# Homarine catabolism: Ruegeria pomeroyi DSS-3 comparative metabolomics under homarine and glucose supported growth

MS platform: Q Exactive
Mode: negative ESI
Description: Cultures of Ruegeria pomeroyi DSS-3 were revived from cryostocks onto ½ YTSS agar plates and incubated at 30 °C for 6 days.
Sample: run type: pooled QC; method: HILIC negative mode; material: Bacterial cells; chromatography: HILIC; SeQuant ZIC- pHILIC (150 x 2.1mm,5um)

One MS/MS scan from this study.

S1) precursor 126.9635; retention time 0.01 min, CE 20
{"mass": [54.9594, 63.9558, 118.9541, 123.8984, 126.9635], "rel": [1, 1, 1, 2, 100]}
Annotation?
Reads as inorganic or metal-containing ion.
